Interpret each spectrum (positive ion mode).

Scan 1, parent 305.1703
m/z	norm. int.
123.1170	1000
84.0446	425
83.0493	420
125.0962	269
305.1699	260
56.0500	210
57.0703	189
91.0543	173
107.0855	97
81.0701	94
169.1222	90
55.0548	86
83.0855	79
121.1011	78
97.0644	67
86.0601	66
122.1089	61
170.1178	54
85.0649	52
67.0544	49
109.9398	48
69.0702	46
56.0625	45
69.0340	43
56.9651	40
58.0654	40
Best ion formula, uncertain: C16H26NaO4+. This scan alone may not settle the call. (p = 0.71). tR 202 s.
Annotated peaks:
- m/z 305.1699 C16H26NaO4+ precursor
- m/z 169.1222 C10H17O2+
- m/z 125.0962 C8H13O+
- m/z 123.1170 C9H15+
- m/z 121.1011 C9H13+
- m/z 107.0855 C8H11+
- m/z 97.0644 C6H9O+
- m/z 91.0543 C7H7+
- m/z 85.0649 C5H9O+
- m/z 83.0855 C6H11+
- m/z 83.0493 C5H7O+
- m/z 81.0701 C6H9+
- m/z 69.0702 C5H9+
- m/z 69.0340 C4H5O+
- m/z 67.0544 C5H7+
- m/z 57.0703 C4H9+
- m/z 55.0548 C4H7+

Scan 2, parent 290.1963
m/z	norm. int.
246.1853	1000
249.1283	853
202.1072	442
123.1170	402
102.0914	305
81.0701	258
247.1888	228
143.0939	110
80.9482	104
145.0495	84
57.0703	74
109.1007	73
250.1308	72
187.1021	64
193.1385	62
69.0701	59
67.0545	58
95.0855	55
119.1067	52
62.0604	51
Best ion formula, uncertain: C14H28NO5+. This ion alone may not settle the call. Some main peaks are unassigned, so the spectrum may be mixed. tR 203 s.

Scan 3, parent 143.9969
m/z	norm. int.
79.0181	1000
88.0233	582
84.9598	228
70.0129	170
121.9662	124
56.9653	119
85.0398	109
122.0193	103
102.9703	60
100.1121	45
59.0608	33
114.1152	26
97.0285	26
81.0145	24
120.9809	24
Low-mass fragments fit 79.0181 C5H3O+. Formula: undetermined. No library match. tR 201 s.

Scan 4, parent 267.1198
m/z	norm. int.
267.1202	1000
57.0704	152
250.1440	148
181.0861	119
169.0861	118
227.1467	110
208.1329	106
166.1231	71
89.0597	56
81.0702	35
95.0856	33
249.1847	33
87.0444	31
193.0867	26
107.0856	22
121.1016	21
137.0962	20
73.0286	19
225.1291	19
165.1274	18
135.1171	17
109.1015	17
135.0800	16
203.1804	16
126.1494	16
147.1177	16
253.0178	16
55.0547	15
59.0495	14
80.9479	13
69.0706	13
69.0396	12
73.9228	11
Best ion formula, uncertain: C12H20NaO5+. This ion alone may not settle the call. (p = 0.65). tR 203 s.
Annotated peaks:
- m/z 267.1202 C12H20NaO5+ precursor
- m/z 193.0867 C11H13O3+
- m/z 181.0861 C10H13O3+
- m/z 169.0861 C9H13O3+
- m/z 165.1274 C11H17O+
- m/z 147.1177 C11H15+
- m/z 137.0962 C9H13O+
- m/z 135.1171 C10H15+
- m/z 135.0800 C9H11O+
- m/z 121.1016 C9H13+
- m/z 109.1015 C8H13+
- m/z 107.0856 C8H11+
- m/z 95.0856 C7H11+
- m/z 89.0597 C4H9O2+
- m/z 87.0444 C4H7O2+
- m/z 81.0702 C6H9+
- m/z 73.0286 C3H5O2+
- m/z 69.0706 C5H9+
- m/z 59.0495 C3H7O+
- m/z 57.0704 C4H9+
- m/z 55.0547 C4H7+

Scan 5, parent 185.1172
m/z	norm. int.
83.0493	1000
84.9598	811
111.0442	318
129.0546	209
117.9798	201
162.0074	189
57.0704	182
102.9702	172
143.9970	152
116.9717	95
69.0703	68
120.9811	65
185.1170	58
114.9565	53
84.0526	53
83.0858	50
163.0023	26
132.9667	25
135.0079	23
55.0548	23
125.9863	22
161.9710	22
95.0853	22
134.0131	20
C10H17O3+; most likely C10H16O3 as [M+H]+. No structure assigned. (p = 0.74). tR 203 s.
Annotated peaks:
- m/z 185.1170 C10H17O3+ precursor
- m/z 129.0546 C6H9O3+
- m/z 111.0442 C6H7O2+
- m/z 83.0858 C6H11+
- m/z 83.0493 C5H7O+
- m/z 69.0703 C5H9+
- m/z 57.0704 C4H9+

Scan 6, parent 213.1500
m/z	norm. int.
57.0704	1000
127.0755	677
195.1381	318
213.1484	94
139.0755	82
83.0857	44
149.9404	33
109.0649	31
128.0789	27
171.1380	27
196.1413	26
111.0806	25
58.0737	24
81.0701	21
C12H21O3+; most likely C12H20O3 as [M+H]+. No structure assigned. (p = 0.89). tR 208 s.
Annotated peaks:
- m/z 213.1484 C12H21O3+ precursor
- m/z 195.1381 C12H19O2+
- m/z 139.0755 C8H11O2+
- m/z 127.0755 C7H11O2+
- m/z 83.0857 C6H11+
- m/z 57.0704 C4H9+

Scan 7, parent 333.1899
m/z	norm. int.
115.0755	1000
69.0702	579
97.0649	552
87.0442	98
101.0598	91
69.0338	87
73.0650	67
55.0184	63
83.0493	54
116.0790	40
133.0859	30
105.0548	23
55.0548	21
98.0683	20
C16H29O7+; most likely C16H28O7 as [M+H]+. No structure assigned. (p = 0.89). tR 199 s.
Annotated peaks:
- m/z 115.0755 C6H11O2+
- m/z 101.0598 C5H9O2+
- m/z 97.0649 C6H9O+
- m/z 87.0442 C4H7O2+
- m/z 83.0493 C5H7O+
- m/z 73.0650 C4H9O+
- m/z 69.0702 C5H9+
- m/z 69.0338 C4H5O+
- m/z 55.0184 C3H3O+

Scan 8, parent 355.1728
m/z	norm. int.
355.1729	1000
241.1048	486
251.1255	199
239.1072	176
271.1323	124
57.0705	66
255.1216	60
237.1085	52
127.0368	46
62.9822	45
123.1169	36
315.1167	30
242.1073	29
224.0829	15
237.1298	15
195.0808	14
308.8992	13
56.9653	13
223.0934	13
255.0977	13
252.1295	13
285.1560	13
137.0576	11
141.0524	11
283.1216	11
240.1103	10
Best ion formula, uncertain: C16H28NaO7+. (p = 0.72). tR 199 s.
Annotated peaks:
- m/z 355.1729 C16H28NaO7+ precursor
- m/z 255.1216 C11H20NaO5+
- m/z 251.1255 C12H20NaO4+
- m/z 241.1048 C10H18NaO5+
- m/z 127.0368 C4H8NaO3+
- m/z 123.1169 C9H15+
- m/z 57.0705 C4H9+

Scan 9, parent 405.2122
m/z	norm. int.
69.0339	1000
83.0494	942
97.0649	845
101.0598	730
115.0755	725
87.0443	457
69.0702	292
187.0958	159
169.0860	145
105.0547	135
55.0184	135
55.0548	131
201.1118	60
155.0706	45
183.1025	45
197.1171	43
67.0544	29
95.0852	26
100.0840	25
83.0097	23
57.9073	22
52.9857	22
Best ion formula, uncertain: C19H33O9+. (p = 0.51). tR 201 s.
Annotated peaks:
- m/z 201.1118 C10H17O4+
- m/z 197.1171 C11H17O3+
- m/z 187.0958 C9H15O4+
- m/z 183.1025 C10H15O3+
- m/z 169.0860 C9H13O3+
- m/z 155.0706 C8H11O3+
- m/z 115.0755 C6H11O2+
- m/z 105.0547 C4H9O3+
- m/z 101.0598 C5H9O2+
- m/z 97.0649 C6H9O+
- m/z 87.0443 C4H7O2+
- m/z 83.0494 C5H7O+
- m/z 69.0702 C5H9+
- m/z 69.0339 C4H5O+
- m/z 55.0548 C4H7+
- m/z 55.0184 C3H3O+

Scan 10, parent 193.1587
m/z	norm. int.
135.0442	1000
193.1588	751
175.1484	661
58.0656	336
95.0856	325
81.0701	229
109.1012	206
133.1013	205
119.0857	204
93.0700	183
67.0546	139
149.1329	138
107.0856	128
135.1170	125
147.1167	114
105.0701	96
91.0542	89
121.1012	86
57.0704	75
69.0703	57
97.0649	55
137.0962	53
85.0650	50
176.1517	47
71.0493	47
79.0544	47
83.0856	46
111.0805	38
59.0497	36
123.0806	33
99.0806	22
The ion is C13H21O+. May be an in-source fragment. (p = 1.00). tR 198 s.
Annotated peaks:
- m/z 193.1588 C13H21O+ precursor
- m/z 175.1484 C13H19+
- m/z 149.1329 C11H17+
- m/z 147.1167 C11H15+
- m/z 137.0962 C9H13O+
- m/z 135.1170 C10H15+
- m/z 133.1013 C10H13+
- m/z 121.1012 C9H13+
- m/z 119.0857 C9H11+
- m/z 109.1012 C8H13+
- m/z 107.0856 C8H11+
- m/z 105.0701 C8H9+
- m/z 97.0649 C6H9O+
- m/z 95.0856 C7H11+
- m/z 93.0700 C7H9+
- m/z 91.0542 C7H7+
- m/z 85.0650 C5H9O+
- m/z 83.0856 C6H11+
- m/z 81.0701 C6H9+
- m/z 79.0544 C6H7+
- m/z 71.0493 C4H7O+
- m/z 69.0703 C5H9+
- m/z 67.0546 C5H7+
- m/z 57.0704 C4H9+

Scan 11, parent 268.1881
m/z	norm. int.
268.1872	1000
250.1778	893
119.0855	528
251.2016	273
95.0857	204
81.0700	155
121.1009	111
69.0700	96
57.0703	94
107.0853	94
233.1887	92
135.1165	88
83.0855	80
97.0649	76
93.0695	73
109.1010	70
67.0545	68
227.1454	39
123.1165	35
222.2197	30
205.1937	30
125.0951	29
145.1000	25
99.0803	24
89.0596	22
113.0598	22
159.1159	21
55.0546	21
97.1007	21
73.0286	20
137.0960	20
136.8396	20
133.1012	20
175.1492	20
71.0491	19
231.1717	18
Precursor loses H2O to 250.1778. Low-mass fragments fit 83.0855 C6H11+, 69.0700 C5H9+, 67.0545 C5H7+, 57.0703 C4H9+. Formula: undetermined. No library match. tR 198 s.

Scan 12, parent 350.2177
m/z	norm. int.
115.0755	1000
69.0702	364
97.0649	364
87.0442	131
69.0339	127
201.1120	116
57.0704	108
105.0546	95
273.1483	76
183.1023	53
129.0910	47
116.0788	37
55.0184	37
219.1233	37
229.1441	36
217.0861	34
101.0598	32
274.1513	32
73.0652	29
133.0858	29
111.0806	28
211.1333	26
C16H32NO7+; most likely C16H28O7 as [M+NH4]+. No structure assigned. (p = 0.80). tR 200 s.
Annotated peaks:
- m/z 201.1120 C10H17O4+
- m/z 183.1023 C10H15O3+
- m/z 129.0910 C7H13O2+
- m/z 115.0755 C6H11O2+
- m/z 105.0546 C4H9O3+
- m/z 97.0649 C6H9O+
- m/z 87.0442 C4H7O2+
- m/z 69.0702 C5H9+
- m/z 69.0339 C4H5O+
- m/z 57.0704 C4H9+

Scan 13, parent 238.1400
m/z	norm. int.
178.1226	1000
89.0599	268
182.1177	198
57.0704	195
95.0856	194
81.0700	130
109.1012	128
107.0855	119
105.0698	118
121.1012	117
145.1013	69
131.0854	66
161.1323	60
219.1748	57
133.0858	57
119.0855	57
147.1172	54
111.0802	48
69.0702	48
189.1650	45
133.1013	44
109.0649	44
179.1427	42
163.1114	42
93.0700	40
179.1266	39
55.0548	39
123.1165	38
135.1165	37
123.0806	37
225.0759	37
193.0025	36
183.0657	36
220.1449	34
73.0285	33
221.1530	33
Low-mass fragments fit 161.1323 C12H17+, 109.1012 C8H13+, 95.0856 C7H11+, 89.0599 C4H9O2+, 81.0700 C6H9+, 57.0704 C4H9+. Commonly read as 89.0599 (polyethylene glycol unit), though other structures fit. Formula: undetermined. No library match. tR 200 s.

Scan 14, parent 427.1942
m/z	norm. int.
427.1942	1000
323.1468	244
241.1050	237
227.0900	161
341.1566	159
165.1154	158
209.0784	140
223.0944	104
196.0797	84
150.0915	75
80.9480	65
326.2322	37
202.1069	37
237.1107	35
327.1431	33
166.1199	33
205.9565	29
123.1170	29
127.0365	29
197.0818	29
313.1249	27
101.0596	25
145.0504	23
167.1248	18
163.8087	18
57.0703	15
Best ion formula, uncertain: C19H32NaO9+. (p = 0.79). tR 200 s.
Annotated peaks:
- m/z 427.1942 C19H32NaO9+ precursor
- m/z 341.1566 C15H26NaO7+
- m/z 323.1468 C15H24NaO6+
- m/z 313.1249 C13H22NaO7+
- m/z 241.1050 C10H18NaO5+
- m/z 237.1107 C11H18NaO4+
- m/z 227.0900 C9H16NaO5+
- m/z 223.0944 C10H16NaO4+
- m/z 209.0784 C9H14NaO4+
- m/z 145.0504 C6H9O4+
- m/z 127.0365 C4H8NaO3+
- m/z 123.1170 C9H15+
- m/z 101.0596 C5H9O2+
- m/z 57.0703 C4H9+

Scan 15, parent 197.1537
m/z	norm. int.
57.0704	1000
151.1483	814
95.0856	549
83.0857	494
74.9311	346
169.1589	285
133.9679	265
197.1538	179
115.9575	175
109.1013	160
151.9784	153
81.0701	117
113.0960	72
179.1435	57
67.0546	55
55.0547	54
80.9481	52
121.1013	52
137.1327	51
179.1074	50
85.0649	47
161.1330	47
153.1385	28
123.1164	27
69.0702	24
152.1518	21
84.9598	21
C12H21O2+; most likely C12H20O2 as [M+H]+. No structure assigned. (p = 0.72). tR 205 s.
Annotated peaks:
- m/z 197.1538 C12H21O2+ precursor
- m/z 179.1435 C12H19O+
- m/z 169.1589 C11H21O+
- m/z 161.1330 C12H17+
- m/z 151.1483 C11H19+
- m/z 137.1327 C10H17+
- m/z 121.1013 C9H13+
- m/z 113.0960 C7H13O+
- m/z 109.1013 C8H13+
- m/z 95.0856 C7H11+
- m/z 85.0649 C5H9O+
- m/z 83.0857 C6H11+
- m/z 81.0701 C6H9+
- m/z 67.0546 C5H7+
- m/z 57.0704 C4H9+
- m/z 55.0547 C4H7+

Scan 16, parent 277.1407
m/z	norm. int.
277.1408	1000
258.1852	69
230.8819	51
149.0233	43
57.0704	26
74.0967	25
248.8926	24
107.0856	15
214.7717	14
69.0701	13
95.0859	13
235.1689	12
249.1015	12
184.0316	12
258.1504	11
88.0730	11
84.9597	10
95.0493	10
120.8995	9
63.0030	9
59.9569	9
Best ion formula, uncertain: C14H22NaO4+. This scan alone may not settle the call. tR 203 s.

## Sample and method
Source given for the study: environmental samples
Acquired on: Q Exactive
Preparation in this study: C18 reversed-phase UHPLC on a Thermo Q Exactive, positive-mode data-dependent LC-MS/MS.
Run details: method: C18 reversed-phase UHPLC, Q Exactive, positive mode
Title: EMP 500 Metabolomics
